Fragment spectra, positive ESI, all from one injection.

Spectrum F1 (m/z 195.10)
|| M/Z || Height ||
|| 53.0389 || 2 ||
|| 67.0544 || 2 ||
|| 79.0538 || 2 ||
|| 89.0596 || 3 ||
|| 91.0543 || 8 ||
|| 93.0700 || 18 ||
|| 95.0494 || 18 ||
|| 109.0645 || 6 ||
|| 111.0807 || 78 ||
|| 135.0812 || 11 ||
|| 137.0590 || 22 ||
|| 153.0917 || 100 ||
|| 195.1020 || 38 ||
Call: By mass alone: 111.0807 C7H11O+, 109.0645 C7H9O+, 95.0494 C6H7O+, 93.0700 C7H9+, 91.0543 C7H7+. No formula scored well. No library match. Retention 249 s.

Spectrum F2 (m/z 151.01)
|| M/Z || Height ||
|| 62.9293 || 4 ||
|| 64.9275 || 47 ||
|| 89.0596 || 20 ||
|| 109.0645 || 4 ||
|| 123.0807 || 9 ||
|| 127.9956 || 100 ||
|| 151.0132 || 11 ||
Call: No formula scored well. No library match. Retention 248 s.

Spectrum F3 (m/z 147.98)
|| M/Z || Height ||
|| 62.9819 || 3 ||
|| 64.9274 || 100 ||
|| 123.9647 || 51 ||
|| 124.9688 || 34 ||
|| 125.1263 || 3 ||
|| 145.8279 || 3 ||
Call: Reads as inorganic or metal-containing ion. Retention 250 s.

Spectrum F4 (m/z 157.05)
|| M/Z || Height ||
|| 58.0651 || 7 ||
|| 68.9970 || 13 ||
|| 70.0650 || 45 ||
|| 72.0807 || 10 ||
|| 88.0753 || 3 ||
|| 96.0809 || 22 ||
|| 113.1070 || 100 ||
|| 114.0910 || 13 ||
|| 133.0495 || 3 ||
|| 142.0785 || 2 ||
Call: No formula scored well. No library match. Retention 242 s.

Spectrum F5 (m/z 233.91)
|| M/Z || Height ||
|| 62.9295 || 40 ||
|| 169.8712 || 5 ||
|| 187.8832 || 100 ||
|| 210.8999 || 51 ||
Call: Reads as inorganic or metal-containing ion. Retention 252 s.

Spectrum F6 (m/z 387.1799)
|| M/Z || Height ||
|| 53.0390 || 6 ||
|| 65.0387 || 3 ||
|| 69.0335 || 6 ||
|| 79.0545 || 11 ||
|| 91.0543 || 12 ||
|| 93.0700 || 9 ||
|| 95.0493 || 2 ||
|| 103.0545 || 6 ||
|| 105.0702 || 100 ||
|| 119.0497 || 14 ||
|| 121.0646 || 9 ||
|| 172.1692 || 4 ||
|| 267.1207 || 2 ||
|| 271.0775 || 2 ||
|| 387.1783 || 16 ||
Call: By mass alone: 121.0646 C8H9O+, 105.0702 C8H9+, 103.0545 C8H7+, 93.0700 C7H9+, 91.0543 C7H7+, 79.0545 C6H7+, 69.0335 C4H5O+, 53.0390 C4H5+. No formula scored well. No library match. Retention 246 s.

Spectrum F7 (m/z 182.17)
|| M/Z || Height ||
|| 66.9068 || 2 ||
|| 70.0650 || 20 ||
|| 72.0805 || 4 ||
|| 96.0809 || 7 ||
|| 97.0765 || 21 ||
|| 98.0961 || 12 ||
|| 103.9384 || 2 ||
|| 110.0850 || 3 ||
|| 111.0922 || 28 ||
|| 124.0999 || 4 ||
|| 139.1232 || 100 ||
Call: No formula scored well. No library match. Retention 247 s.

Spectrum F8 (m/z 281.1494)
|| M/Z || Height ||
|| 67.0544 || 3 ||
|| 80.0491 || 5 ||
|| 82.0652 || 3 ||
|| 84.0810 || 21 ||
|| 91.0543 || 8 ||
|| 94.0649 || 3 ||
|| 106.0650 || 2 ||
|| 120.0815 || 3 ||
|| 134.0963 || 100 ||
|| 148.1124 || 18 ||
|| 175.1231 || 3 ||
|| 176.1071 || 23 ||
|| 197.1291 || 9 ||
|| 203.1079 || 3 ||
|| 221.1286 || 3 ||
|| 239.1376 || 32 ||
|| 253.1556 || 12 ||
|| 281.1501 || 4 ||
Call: By mass alone: 148.1124 C10H14N+, 134.0963 C9H12N+, 91.0543 C7H7+, 84.0810 C5H10N+. Possible markers: 84.0810 (lysine or pipecolate immonium). No formula scored well. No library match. Retention 249 s.

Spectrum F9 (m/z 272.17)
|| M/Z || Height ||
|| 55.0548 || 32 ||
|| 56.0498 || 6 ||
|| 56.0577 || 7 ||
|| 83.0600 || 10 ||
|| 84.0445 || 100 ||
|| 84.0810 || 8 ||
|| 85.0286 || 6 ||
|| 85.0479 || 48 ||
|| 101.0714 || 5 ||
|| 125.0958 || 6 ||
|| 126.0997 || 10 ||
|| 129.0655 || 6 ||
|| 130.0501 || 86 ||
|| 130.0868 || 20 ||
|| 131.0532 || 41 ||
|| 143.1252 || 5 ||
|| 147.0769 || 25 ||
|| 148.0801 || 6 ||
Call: By mass alone: 147.0769 C5H11N2O3+, 130.0868 C6H12NO2+, 129.0655 C5H9N2O2+, 85.0286 C4H5O2+, 84.0810 C5H10N+, 83.0600 C4H7N2+, 56.0498 C3H6N+, 55.0548 C4H7+. No formula scored well. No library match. Retention 253 s.

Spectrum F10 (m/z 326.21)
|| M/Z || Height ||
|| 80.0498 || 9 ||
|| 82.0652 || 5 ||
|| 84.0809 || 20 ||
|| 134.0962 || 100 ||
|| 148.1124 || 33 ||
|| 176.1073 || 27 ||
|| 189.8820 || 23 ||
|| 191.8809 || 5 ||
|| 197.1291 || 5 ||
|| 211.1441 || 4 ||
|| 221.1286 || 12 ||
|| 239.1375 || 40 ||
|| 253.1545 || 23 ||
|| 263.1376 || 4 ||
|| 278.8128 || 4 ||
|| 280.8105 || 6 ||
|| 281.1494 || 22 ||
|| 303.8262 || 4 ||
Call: By mass alone: 148.1124 C10H14N+, 134.0962 C9H12N+, 84.0809 C5H10N+, 80.0498 C5H6N+. Possible markers: 84.0809 (lysine or pipecolate immonium). No formula scored well. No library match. Retention 251 s.

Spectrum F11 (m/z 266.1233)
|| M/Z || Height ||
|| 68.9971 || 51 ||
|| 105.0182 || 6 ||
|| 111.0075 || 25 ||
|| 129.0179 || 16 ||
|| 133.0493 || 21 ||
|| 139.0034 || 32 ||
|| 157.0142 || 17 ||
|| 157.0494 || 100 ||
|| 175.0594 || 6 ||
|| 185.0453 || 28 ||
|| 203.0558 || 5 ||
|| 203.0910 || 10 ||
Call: By mass alone: 105.0182 C3H5O4+. No formula scored well. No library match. Retention 252 s.

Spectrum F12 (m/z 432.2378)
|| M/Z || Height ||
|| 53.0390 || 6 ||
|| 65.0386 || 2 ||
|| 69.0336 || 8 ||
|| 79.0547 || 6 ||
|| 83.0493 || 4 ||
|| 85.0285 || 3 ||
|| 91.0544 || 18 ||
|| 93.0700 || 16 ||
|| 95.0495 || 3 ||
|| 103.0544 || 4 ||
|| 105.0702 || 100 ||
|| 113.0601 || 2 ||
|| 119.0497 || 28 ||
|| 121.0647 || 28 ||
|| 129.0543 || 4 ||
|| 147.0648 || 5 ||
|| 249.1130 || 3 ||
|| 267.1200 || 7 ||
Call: By mass alone: 121.0647 C8H9O+, 105.0702 C8H9+, 93.0700 C7H9+, 91.0544 C7H7+, 79.0547 C6H7+, 69.0336 C4H5O+, 53.0390 C4H5+. Possible markers: 91.0544 (benzyl or tropylium). No formula scored well. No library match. Retention 243 s.

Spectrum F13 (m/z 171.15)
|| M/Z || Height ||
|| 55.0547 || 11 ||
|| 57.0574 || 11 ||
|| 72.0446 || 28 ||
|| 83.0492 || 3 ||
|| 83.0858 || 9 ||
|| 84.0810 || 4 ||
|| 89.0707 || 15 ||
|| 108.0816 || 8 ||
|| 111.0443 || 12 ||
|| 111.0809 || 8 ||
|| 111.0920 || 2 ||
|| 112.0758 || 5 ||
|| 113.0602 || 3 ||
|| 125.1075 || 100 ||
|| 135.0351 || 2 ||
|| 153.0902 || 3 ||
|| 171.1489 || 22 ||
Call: By mass alone: 125.1075 C7H13N2+, 112.0758 C6H10NO+, 111.0809 C7H11O+, 89.0707 C3H9N2O+, 83.0858 C6H11+, 72.0446 C3H6NO+, 55.0547 C4H7+. No formula scored well. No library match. Retention 248 s.

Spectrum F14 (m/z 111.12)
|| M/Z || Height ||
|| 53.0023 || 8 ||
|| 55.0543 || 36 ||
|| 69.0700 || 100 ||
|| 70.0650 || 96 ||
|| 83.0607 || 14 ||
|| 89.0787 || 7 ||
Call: No formula scored well. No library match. Retention 242 s.

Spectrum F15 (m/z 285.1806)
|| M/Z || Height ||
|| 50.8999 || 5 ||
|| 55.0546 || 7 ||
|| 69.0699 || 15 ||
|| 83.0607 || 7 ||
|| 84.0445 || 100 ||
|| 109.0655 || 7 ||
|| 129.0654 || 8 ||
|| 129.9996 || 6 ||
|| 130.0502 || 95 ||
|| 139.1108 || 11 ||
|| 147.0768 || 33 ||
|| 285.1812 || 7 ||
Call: By mass alone: 147.0768 C5H11N2O3+, 130.0502 C5H8NO3+, 129.0654 C5H9N2O2+, 84.0445 C4H6NO+, 83.0607 C4H7N2+, 69.0699 C5H9+, 55.0546 C4H7+. Possible markers: 84.0445 (glutamate or glutamine fragment). No formula scored well. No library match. Retention 243 s.

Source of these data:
Sample origin: Homo sapiens
Instrument: Q Exactive
Run details: extract: chloroform/methanol/water (1:3:1); material: urine; clinical group: resistant hypertension patients; method: pHILIC, Q Exactive, positive mode MS/MS; smoking: NonSmoker
Study: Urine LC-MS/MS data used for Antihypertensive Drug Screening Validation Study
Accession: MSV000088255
